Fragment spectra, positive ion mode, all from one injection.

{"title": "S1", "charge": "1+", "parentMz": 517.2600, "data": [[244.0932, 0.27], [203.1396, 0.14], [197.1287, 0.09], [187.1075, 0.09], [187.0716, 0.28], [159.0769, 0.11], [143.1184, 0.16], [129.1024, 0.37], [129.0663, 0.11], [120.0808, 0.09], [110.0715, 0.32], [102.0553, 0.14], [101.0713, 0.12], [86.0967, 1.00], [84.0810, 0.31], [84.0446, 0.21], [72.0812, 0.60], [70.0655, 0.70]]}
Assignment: Low-mass fragments fit 159.0769 C6H11N2O3+, 143.1184 C7H15N2O+, 129.0663 C5H9N2O2+, 120.0808 C8H10N+, 110.0715 C5H8N3+, 102.0553 C4H8NO2+, 101.0713 C4H9N2O+, 86.0967 C5H12N+, 84.0810 C5H10N+, 84.0446 C4H6NO+, 72.0812 C4H10N+, 70.0655 C4H8N+. Retention time: 2.4 min.

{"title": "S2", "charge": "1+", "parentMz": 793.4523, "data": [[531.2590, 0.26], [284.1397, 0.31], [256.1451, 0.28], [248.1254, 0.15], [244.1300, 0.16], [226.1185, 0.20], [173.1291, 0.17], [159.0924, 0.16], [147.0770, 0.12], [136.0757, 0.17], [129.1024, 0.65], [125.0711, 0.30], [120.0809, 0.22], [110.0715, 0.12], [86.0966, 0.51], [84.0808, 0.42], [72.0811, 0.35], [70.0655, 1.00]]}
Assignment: Low-mass fragments fit 159.0924 C10H11N2+, 147.0770 C5H11N2O3+, 136.0757 C8H10NO+, 125.0711 C6H9N2O+, 120.0809 C8H10N+, 110.0715 C5H8N3+, 86.0966 C5H12N+, 84.0808 C5H10N+, 72.0811 C4H10N+, 70.0655 C4H8N+. Retention time: 3.0 min.

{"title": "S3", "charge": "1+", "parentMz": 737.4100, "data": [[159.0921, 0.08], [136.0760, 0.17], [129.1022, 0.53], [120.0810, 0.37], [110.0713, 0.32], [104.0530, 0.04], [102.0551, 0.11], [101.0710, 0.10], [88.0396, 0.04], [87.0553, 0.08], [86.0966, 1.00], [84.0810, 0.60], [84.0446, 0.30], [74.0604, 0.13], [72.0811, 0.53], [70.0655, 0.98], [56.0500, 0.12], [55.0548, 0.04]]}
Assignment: Low-mass fragments fit 159.0921 C10H11N2+, 136.0760 C8H10NO+, 120.0810 C8H10N+, 110.0713 C5H8N3+, 102.0551 C4H8NO2+, 101.0710 C4H9N2O+, 87.0553 C3H7N2O+, 86.0966 C5H12N+, 84.0810 C5H10N+, 84.0446 C4H6NO+, 74.0604 C3H8NO+, 72.0811 C4H10N+, 70.0655 C4H8N+, 56.0500 C3H6N+. Retention time: 3.9 min.

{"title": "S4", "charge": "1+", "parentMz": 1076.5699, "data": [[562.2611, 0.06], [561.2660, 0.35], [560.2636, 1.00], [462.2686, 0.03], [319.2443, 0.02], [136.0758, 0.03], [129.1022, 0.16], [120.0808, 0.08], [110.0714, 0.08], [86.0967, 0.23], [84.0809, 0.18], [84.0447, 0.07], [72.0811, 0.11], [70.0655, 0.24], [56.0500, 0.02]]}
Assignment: Low-mass fragments fit 120.0808 C8H10N+, 110.0714 C5H8N3+, 86.0967 C5H12N+, 84.0809 C5H10N+, 84.0447 C4H6NO+, 72.0811 C4H10N+, 70.0655 C4H8N+. Retention time: 4.1 min.

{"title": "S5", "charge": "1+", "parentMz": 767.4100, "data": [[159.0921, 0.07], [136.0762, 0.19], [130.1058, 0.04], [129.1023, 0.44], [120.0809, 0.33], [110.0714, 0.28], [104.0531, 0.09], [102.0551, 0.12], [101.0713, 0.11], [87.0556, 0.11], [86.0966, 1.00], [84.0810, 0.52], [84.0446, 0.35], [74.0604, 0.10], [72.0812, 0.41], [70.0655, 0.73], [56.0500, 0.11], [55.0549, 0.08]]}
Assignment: Low-mass fragments fit 159.0921 C10H11N2+, 136.0762 C8H10NO+, 120.0809 C8H10N+, 110.0714 C5H8N3+, 102.0551 C4H8NO2+, 101.0713 C4H9N2O+, 87.0556 C3H7N2O+, 86.0966 C5H12N+, 84.0810 C5H10N+, 84.0446 C4H6NO+, 74.0604 C3H8NO+, 72.0812 C4H10N+, 70.0655 C4H8N+, 56.0500 C3H6N+, 55.0549 C4H7+. Retention time: 4.2 min.

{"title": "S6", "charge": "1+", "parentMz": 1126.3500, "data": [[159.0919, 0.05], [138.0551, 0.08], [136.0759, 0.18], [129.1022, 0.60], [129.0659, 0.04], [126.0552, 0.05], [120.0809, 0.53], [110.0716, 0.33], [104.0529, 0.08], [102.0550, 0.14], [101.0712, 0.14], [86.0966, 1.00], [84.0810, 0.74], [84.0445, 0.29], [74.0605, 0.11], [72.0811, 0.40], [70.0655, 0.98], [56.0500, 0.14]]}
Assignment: Low-mass fragments fit 159.0919 C10H11N2+, 138.0551 C7H8NO2+, 136.0759 C8H10NO+, 126.0552 C6H8NO2+, 120.0809 C8H10N+, 102.0550 C4H8NO2+, 101.0712 C4H9N2O+, 86.0966 C5H12N+, 84.0810 C5H10N+, 84.0445 C4H6NO+, 74.0605 C3H8NO+, 72.0811 C4H10N+, 70.0655 C4H8N+, 56.0500 C3H6N+. Retention time: 4.7 min.

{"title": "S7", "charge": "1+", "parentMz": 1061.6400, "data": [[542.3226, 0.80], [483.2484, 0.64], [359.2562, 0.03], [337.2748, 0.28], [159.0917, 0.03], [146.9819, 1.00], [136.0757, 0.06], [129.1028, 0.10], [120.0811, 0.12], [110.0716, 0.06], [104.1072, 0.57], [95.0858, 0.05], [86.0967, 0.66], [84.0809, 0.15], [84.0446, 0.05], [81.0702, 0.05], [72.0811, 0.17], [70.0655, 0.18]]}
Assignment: Low-mass fragments fit 136.0757 C8H10NO+, 120.0811 C8H10N+, 104.1072 C5H14NO+, 86.0967 C5H12N+, 84.0809 C5H10N+, 84.0446 C4H6NO+, 72.0811 C4H10N+, 70.0655 C4H8N+. Retention time: 5.9 min.

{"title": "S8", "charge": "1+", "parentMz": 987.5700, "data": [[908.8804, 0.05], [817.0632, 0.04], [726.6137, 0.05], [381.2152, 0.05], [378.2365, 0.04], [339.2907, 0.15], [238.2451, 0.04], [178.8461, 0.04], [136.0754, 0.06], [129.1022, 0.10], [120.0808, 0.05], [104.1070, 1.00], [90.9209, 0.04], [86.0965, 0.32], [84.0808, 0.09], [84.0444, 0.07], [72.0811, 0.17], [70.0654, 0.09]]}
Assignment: Low-mass fragments fit 120.0808 C8H10N+, 104.1070 C5H14NO+, 86.0965 C5H12N+, 84.0808 C5H10N+, 84.0444 C4H6NO+, 72.0811 C4H10N+, 70.0654 C4H8N+. Retention time: 6.2 min.

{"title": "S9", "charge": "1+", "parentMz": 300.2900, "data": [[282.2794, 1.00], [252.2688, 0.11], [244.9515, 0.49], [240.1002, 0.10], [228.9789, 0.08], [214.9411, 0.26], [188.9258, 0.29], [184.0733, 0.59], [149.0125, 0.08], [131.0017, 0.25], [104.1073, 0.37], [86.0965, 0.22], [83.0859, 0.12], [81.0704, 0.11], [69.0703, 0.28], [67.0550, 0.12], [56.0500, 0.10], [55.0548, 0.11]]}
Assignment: Losses from the precursor: H2O to 282.2794. Low-mass fragments fit 104.1073 C5H14NO+, 86.0965 C5H12N+, 83.0859 C6H11+, 81.0704 C6H9+, 69.0703 C5H9+, 67.0550 C5H7+, 56.0500 C3H6N+, 55.0548 C4H7+. Retention time: 6.4 min.

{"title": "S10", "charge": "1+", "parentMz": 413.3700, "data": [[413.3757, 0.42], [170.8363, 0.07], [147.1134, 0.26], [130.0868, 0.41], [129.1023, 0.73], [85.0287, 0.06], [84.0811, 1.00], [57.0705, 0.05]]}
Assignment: Low-mass fragments fit 147.1134 C6H15N2O2+, 130.0868 C6H12NO2+, 85.0287 C4H5O2+, 84.0811 C5H10N+, 57.0705 C4H9+. Retention time: 6.4 min.

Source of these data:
Organism or sample type: Mus musculus
Acquired on: Q Exactive
Study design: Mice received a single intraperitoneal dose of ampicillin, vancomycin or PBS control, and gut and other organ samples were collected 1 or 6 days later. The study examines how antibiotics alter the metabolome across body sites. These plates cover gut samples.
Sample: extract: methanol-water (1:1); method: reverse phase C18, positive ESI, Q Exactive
Data set: ABX 3D Mouse Plates 1-16
MassIVE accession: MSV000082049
